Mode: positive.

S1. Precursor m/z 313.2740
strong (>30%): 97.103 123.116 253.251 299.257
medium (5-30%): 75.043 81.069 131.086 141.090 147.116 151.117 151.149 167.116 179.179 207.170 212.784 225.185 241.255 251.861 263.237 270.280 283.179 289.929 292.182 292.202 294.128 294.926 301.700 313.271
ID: Tentative composition C19H37O3+. It comes off at 9.9 min.

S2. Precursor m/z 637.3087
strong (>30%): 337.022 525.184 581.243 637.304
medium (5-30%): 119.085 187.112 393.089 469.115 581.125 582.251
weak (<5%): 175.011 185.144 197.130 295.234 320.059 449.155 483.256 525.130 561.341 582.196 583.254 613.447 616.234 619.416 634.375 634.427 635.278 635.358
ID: By mass alone: 119.085 C9H11+. It comes off at 10.0 min.

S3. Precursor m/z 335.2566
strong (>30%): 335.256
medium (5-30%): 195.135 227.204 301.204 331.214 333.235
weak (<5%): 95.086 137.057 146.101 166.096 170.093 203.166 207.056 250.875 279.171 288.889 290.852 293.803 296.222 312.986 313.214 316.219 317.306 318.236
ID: By mass alone: 95.086 C7H11+. It comes off at 10.0 min.

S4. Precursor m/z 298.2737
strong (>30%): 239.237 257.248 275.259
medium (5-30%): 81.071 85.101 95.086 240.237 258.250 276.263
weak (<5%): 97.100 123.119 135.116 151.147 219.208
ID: Composition C18H36NO2+; not identified further. A better scan would help confirm this. (p = 0.93). It comes off at 10.0 min.
Peak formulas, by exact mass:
- m/z 81.071 C6H9+
- m/z 85.101 C6H13+
- m/z 95.086 C7H11+
- m/z 135.116 C10H15+
- m/z 151.147 C11H19+
- m/z 239.237 C16H31O+ (loss of C2H5NO)
- m/z 257.248 C16H33O2+ (loss of C2H3N)

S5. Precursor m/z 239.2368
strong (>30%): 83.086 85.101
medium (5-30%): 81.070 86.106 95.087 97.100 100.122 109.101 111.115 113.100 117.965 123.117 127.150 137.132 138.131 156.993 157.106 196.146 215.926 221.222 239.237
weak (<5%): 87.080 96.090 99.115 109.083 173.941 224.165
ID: C16H31O+; most likely C16H32O2 as [M+H-H2O]+. No structure assigned. A better scan would help confirm this. (p = 0.73). It comes off at 10.0 min.
Chance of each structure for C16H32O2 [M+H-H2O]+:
- Palmitic acid, CCCCCCCCCCCCCCCC(=O)O 26%
- 2,3-dimethyltetradecanoic acid, CCCCCCCCCCCC(C)C(C)C(=O)O 6%
- 3,5-dimethyl-tetradecanoic acid, CCCCCCCCCC(C)CC(C)CC(=O)O 3%
- none of these 65%
Peak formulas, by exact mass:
- m/z 81.070 C6H9+
- m/z 83.086 C6H11+
- m/z 85.101 C6H13+
- m/z 87.080 C5H11O+
- m/z 97.100 C7H13+
- m/z 109.101 C8H13+
- m/z 123.117 C9H15+
- m/z 137.132 C10H17+
- m/z 239.237 C16H31O+ precursor

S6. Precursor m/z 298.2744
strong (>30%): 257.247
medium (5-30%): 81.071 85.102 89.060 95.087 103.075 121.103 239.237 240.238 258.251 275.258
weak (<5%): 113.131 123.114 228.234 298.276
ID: Tentative composition C18H36NO2+. A better scan would help confirm this. (p = 0.88). It comes off at 10.0 min.
Peak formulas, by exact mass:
- m/z 85.102 C6H13+
- m/z 103.075 C5H11O2+
- m/z 239.237 C16H31O+ (loss of C2H5NO)
- m/z 257.247 C16H33O2+ (loss of C2H3N)
- m/z 298.276 C18H36NO2+ precursor

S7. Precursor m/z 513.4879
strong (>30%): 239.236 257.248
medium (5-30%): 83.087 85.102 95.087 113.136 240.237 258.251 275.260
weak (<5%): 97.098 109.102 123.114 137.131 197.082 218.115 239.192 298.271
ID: Composition C32H65O4+; not identified further. A better scan would help confirm this. (p = 0.98). It comes off at 10.0 min.
Peak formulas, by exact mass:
- m/z 85.102 C6H13+
- m/z 239.236 C16H31O+
- m/z 257.248 C16H33O2+

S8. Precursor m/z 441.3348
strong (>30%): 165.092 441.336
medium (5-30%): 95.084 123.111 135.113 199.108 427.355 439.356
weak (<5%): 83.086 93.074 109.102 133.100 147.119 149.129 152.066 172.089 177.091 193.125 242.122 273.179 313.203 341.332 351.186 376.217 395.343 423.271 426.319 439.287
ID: Tentative composition C29H45O3+. A better scan would help confirm this. It comes off at 10.0 min.

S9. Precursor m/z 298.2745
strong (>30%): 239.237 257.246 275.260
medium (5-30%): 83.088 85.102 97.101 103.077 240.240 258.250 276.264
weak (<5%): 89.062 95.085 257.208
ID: Tentative composition C18H36NO2+. A better scan would help confirm this. (p = 0.88). It comes off at 10.1 min.
Peak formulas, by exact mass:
- m/z 85.102 C6H13+
- m/z 95.085 C7H11+
- m/z 97.101 C7H13+
- m/z 239.237 C16H31O+ (loss of C2H5NO)
- m/z 257.246 C16H33O2+ (loss of C2H3N)

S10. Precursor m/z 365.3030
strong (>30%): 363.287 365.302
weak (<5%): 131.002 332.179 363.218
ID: Composition C21H42NaO3+; not identified further. This ion alone may not settle the call. It comes off at 10.1 min.

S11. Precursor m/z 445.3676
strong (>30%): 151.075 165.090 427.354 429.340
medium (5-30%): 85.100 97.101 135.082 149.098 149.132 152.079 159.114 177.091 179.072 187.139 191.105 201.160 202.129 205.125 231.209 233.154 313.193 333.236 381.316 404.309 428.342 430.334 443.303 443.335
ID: Tentative composition C29H49O3+. It comes off at 10.1 min.

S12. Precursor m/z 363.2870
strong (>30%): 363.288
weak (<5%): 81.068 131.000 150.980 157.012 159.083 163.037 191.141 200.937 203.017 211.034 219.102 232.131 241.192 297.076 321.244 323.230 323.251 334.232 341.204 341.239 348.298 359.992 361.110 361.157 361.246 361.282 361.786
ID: Composition C21H40NaO3+; not identified further. This ion alone may not settle the call. It comes off at 10.1 min.

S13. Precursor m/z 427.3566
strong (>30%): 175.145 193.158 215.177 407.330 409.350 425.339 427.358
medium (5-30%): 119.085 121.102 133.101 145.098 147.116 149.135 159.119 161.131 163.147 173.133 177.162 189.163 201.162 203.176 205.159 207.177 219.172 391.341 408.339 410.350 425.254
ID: Composition C29H47O2+; not identified further. A better scan would help confirm this. It comes off at 10.1 min.

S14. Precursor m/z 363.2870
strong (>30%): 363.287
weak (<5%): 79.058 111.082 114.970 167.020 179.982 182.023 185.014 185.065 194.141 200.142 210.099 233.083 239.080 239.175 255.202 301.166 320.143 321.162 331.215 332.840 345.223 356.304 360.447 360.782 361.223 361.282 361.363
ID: Composition C21H40NaO3+; not identified further. This ion alone may not settle the call. It comes off at 10.1 min.

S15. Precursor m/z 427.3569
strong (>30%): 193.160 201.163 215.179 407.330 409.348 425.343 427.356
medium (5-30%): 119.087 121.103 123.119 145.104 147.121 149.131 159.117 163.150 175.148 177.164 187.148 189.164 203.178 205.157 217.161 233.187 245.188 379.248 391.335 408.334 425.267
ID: C29H47O2+; most likely C29H46O2 as [M+H]+. No structure assigned. It comes off at 10.1 min.

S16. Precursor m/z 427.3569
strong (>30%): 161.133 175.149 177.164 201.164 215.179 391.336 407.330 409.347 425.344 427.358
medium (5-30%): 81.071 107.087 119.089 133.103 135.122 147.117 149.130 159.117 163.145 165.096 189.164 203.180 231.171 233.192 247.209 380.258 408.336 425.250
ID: C29H47O2+; most likely C29H46O2 as [M+H]+. No structure assigned. It comes off at 10.2 min.

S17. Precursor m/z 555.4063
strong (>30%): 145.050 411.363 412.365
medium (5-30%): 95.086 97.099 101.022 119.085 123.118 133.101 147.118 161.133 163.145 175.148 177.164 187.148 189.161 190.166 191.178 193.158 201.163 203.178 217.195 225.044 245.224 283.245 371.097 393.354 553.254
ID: Tentative composition C35H55O5+. (p = 0.55). It comes off at 10.2 min.
Peak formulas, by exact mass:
- m/z 95.086 C7H11+
- m/z 101.022 C4H5O3+
- m/z 119.085 C9H11+
- m/z 123.118 C9H15+
- m/z 133.101 C10H13+
- m/z 145.050 C6H9O4+
- m/z 147.118 C11H15+
- m/z 161.133 C12H17+
- m/z 175.148 C13H19+
- m/z 177.164 C13H21+
- m/z 187.148 C14H19+
- m/z 193.158 C13H21O+
- m/z 201.163 C15H21+
- m/z 203.178 C15H23+
- m/z 217.195 C16H25+
- m/z 411.363 C29H47O+

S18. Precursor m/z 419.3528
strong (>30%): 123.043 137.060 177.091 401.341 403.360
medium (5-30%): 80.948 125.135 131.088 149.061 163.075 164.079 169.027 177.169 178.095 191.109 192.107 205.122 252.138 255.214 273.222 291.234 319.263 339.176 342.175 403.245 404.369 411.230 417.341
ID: Tentative composition C27H47O3+. A better scan would help confirm this. (p = 0.70). It comes off at 10.2 min.
Peak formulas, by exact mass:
- m/z 123.043 C7H7O2+
- m/z 137.060 C8H9O2+
- m/z 163.075 C10H11O2+
- m/z 177.091 C11H13O2+
- m/z 205.122 C13H17O2+
- m/z 273.222 C19H29O+
- m/z 319.263 C21H35O2+
- m/z 401.341 C27H45O2+ (loss of H2O)

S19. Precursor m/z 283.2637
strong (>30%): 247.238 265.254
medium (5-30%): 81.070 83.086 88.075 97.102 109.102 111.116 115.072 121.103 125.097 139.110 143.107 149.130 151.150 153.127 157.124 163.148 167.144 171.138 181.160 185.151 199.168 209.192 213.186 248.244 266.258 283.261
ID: Composition C18H35O2+; not identified further. A better scan would help confirm this. It comes off at 10.2 min.

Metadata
Source: Mus musculus
MS platform: maXis
Preparation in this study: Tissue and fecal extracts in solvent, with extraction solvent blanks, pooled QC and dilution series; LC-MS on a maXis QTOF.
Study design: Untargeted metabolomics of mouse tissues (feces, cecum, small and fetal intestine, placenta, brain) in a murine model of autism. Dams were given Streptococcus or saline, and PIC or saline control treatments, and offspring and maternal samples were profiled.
Treatment: saline control
Material: cecum
Data set: CalTech murine model autism study
MassIVE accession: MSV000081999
